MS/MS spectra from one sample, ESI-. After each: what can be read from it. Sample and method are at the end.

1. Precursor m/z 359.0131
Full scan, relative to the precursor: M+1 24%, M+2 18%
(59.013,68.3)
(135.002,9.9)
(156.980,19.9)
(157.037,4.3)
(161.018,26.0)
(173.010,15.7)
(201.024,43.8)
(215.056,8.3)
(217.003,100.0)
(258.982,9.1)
By mass alone: 59.013 C2H3O2-. Ranked ion formulas (unconfirmed): C11H11N4O6S2- (100% of fragment height). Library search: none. It comes off at 3.1 min. CE 30.

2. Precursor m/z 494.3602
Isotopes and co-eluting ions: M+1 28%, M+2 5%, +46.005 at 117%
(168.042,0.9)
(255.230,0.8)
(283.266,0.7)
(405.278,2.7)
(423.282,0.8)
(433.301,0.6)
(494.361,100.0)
Ion formula probably C25H53NO6P-. Possibly formed in the source. It comes off at 3.1 min. CE 30.
Peaks: 168.042 = C4H11NO4P-; 255.230 = C16H31O2-; 283.266 = C18H35O2-; 405.278 = C21H42O5P- (C4H11NO lost); 494.361 = C25H53NO6P- precursor

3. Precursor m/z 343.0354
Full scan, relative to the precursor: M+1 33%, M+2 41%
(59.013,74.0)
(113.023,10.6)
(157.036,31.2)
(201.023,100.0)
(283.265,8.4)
By mass alone: 59.013 C2H3O2-. No formula scored well. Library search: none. It comes off at 3.1 min. CE 30.

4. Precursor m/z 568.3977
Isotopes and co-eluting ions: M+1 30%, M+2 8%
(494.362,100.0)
Ion C28H59NO8P-, likely [M+CH3COO]- of C26H56NO6P; structure open. Likely class: Glycerophospholipids. A better scan would help confirm this. It comes off at 3.1 min. CE 30.
Peaks: 494.362 = C25H53NO6P- (C3H6O2 lost)

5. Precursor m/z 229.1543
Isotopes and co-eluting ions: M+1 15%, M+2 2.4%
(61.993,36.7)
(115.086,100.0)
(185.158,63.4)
Composition C11H21N2O3-; not identified further. A better scan would help confirm this. Much of the strong signal is not assigned to this ion. It comes off at 3.1 min. CE 30.

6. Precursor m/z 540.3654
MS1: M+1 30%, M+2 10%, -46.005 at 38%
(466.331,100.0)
Ion formula probably C26H55NO8P-. Likely class: Glycerophospholipids. It comes off at 3.1 min. CE 30.
Peaks: 466.331 = C23H49NO6P- (C3H6O2 lost)

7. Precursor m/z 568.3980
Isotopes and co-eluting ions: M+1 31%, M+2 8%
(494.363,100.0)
Ion C28H59NO8P-, likely [M+CH3COO]- of C26H56NO6P; structure open. Likely class: Glycerophospholipids. It comes off at 3.1 min. CE 30.
Peaks: 494.363 = C25H53NO6P- (C3H6O2 lost)

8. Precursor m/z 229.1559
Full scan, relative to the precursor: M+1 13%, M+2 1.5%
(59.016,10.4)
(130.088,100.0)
Ion C11H21N2O3-, likely [M-H]- of C11H22N2O3; structure open. Likely class: Carboxylic acids and derivatives. A better scan would help confirm this. It comes off at 3.1 min. CE 30.
Structure candidates for C11H22N2O3 [M-H]-, most likely first: Valylleucine, CC(C)CC(NC(=O)C(N)C(C)C)C(=O)O: 17%; ValylIsoleucine, CCC(C)C(NC(=O)C(N)C(C)C)C(=O)O: 9%; something else: 74%
Peaks: 130.088 = C6H12NO2- (C5H9NO lost)

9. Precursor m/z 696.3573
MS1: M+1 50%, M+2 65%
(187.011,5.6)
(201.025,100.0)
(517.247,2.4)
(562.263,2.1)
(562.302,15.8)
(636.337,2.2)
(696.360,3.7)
Ranked ion formulas (unconfirmed): C35H54NO13- (95% of fragment height). If right, neutral C35H55NO13, [M-H]-. Under C35H54NO13-: fragment formulas: 562.302 C30H44NO9-, 201.025 C4H9O9-, 187.011 C3H7O9-. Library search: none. It comes off at 3.1 min. CE 30.

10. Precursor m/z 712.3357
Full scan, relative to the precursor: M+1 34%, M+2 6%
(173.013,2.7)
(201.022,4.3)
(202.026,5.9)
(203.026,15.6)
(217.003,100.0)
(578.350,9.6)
Ranked ion formulas (unconfirmed): C38H50NO12- (100% of fragment height); C35H54NO12S- (100% of fragment height). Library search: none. It comes off at 3.1 min. CE 30.

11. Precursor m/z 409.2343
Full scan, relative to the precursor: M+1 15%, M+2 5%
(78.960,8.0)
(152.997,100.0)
Likely the lipid LPA 16:0 (C19H39O7P, [M-H]-). It comes off at 3.1 min. CE 30.
Peaks: 78.960 = O3P-; 152.997 = C3H6O5P-

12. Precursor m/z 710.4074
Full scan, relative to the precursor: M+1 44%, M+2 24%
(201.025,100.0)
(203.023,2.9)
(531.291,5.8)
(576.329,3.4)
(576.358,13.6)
Ranked ion formulas (unconfirmed): C44H56NO7- (100% of fragment height); C37H60NO12- (100% of fragment height). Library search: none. It comes off at 3.1 min. CE 30.

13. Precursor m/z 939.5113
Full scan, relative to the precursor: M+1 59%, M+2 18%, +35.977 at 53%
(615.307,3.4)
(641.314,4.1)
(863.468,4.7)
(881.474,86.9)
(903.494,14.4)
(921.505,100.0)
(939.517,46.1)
Mass differences fit H2O to 921.505, 2 H2O to 903.494. No formula scored well. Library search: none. It comes off at 3.1 min. CE 30.

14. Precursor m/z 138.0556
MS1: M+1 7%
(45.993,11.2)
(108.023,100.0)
Ion C7H8NO2-, likely [M-H]- of C7H9NO2; structure open. It comes off at 3.2 min. CE 30.
Structure candidates for C7H9NO2 [M-H]-, most likely first: 4-(aminomethoxy)phenol, NCOc1ccc(O)cc1: 13%; something else: 87%

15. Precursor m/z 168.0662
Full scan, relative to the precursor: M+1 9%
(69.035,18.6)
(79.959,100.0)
Ion formula probably C8H10NO3-. A better scan would help confirm this. Much of the strong signal is not assigned to this ion. It comes off at 3.2 min. CE 30.

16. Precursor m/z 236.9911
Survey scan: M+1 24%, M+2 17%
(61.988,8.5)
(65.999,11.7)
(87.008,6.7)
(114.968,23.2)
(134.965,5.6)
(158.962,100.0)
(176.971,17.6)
Likely inorganic or metal-containing ion. It comes off at 3.2 min. CE 30.

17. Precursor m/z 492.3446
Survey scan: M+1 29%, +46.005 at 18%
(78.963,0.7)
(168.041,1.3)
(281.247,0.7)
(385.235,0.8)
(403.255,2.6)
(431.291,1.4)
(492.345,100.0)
Ion formula probably C25H51NO6P-. A better scan would help confirm this. It comes off at 3.2 min. CE 30.

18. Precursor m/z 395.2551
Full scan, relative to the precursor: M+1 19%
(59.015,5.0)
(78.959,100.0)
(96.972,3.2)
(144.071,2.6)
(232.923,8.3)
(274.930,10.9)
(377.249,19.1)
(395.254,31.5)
Ion formula probably C19H40O6P-. A better scan would help confirm this. It comes off at 3.2 min. CE 30.
Peaks: 59.015 = C2H3O2-; 78.959 = O3P-; 377.249 = C19H38O5P- (H2O lost); 395.254 = C19H40O6P- precursor

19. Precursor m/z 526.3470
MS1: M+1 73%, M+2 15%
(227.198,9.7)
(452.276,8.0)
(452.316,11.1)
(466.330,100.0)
Mass differences fit C2H4O2 to 466.330. No formula scored well. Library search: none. It comes off at 3.2 min. CE 30.

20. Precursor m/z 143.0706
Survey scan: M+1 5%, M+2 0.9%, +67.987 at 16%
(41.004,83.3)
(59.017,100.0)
Composition C7H11O3-; not identified further. A better scan would help confirm this. Much of the strong signal is not assigned to this ion. It comes off at 3.2 min. CE 30.

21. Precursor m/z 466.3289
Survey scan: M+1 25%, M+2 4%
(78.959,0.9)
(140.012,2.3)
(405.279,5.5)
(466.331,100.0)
Tentatively the lipid LPE O-18:0 (C23H50NO6P, [M-H]-). It comes off at 3.2 min. CE 30.
Peaks: 78.959 = O3P-; 140.012 = C2H7NO4P-; 405.279 = C21H42O5P- (C2H7NO lost); 466.331 = C23H49NO6P- precursor

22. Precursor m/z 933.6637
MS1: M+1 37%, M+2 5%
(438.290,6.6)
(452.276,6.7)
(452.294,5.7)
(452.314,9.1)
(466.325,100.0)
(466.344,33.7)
Tentatively the lipid LPE O-18:0 (C23H50NO6P, [2M-H]-). This ion alone may not settle the call. It comes off at 3.2 min. CE 30.

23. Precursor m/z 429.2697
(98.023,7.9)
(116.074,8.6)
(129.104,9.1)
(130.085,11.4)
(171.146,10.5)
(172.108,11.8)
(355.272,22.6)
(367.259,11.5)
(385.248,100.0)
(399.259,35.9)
Mass differences fit CH2O to 399.259, C2H2O3 to 355.272. Ranked ion formulas (unconfirmed): C20H37N4O6- (89% of fragment height). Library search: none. It comes off at 3.2 min. CE 30.

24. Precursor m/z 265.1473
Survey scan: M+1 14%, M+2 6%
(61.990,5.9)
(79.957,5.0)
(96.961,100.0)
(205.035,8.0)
[M-H]- of C12H26O4S; probably Dodecyl sulfate, CCCCCCCCCCCCOS(=O)(=O)O or a near isomer. Likely class: Organic sulfuric acids and derivatives. A better scan would help confirm this. It comes off at 3.3 min. CE 30.
Structure candidates for C12H26O4S [M-H]-, most likely first: Dodecyl sulfate, CCCCCCCCCCCCOS(=O)(=O)O: 74%; something else: 26%
Peaks: 96.961 = HO4S- (C12H24 lost)

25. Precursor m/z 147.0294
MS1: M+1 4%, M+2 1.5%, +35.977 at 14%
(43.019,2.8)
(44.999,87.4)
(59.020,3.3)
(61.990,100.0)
Ion formula probably C5H7O5-. Much of the strong signal is not assigned to this ion. It comes off at 3.3 min. CE 30.

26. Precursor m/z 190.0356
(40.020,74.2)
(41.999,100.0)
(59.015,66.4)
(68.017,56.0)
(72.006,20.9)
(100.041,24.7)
Ion C6H8NO6-, likely [M-H]- of C6H9NO6; structure open. Likely class: Carboxylic acids and derivatives. It comes off at 3.3 min. CE 30.
Structure candidates for C6H9NO6 [M-H]-, most likely first: 3-hydroxy-2-[(2-methoxy-2-oxoacetyl)amino]propanoic acid, COC(=O)C(=O)NC(CO)C(=O)O: 12%; Nitrilotriacetic acid, O=C(O)CN(CC(=O)O)CC(=O)O: 3%; something else: 85%
Peaks: 40.020 = C2H2N- (C4H6O6 lost); 41.999 = CNO- (C5H8O5 lost); 59.015 = C2H3O2- (C4H5NO4 lost); 100.041 = C4H6NO2- (C2H2O4 lost)

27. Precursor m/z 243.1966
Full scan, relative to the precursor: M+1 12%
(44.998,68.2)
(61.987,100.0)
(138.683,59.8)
Composition C14H27O3-; not identified further. A better scan would help confirm this. Much of the strong signal is not assigned to this ion. It comes off at 3.3 min. CE 30.

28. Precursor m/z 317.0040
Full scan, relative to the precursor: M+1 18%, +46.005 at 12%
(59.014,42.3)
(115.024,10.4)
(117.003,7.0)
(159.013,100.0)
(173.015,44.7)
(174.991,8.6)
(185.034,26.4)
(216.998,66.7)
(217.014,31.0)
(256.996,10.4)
By mass alone: 59.014 C2H3O2-. Ranked ion formulas (unconfirmed): C14H9N2O3S2- (95% of fragment height). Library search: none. It comes off at 3.3 min. CE 30.

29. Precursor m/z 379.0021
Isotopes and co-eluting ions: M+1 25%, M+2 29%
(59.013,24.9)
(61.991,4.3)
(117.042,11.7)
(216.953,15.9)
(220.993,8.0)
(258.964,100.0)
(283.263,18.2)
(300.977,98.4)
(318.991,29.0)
Likely inorganic or metal-containing ion. It comes off at 3.3 min. CE 30.

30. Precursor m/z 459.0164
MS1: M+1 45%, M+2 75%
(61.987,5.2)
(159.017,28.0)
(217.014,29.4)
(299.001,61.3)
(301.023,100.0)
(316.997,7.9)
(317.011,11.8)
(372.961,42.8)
No formula scored well. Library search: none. It comes off at 3.3 min. CE 30.

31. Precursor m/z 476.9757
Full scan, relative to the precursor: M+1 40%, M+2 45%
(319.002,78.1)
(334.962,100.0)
Likely inorganic or metal-containing ion. A better scan would help confirm this. It comes off at 3.3 min. CE 30.

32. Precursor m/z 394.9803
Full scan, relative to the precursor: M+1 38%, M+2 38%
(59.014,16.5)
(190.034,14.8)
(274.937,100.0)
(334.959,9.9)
Likely inorganic or metal-containing ion. It comes off at 3.3 min. CE 30.

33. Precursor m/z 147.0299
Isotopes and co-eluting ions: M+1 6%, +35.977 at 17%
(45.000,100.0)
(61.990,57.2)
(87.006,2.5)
Composition C5H7O5-; not identified further. A better scan would help confirm this. Much of the strong signal is not assigned to this ion. It comes off at 3.3 min. CE 30.

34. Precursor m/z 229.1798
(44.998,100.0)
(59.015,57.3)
Ion formula probably C13H25O3-. A better scan would help confirm this. The spectrum may be mixed. It comes off at 3.3 min. CE 30.
Structure candidates for C13H26O3 [M-H]-, most likely first: 3-Hydroxytridecanoic acid, CCCCCCCCCCC(O)CC(=O)O: 10%; something else: 90%
Peaks: 44.998 = CHO2- (C12H24O lost); 59.015 = C2H3O2- (C11H22O lost)

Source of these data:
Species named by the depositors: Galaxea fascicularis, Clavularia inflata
Mass spectrometer: ABI Sciex 6600 TripleTOF
This injection: time: 72 h; method: HILIC, negative mode; treatment: control (27 °C); material: whole coral holobiont; chromatography: HILIC; ACQUITY UPLC BEH Amide (100 x 2.1mm,1.7um)
Title: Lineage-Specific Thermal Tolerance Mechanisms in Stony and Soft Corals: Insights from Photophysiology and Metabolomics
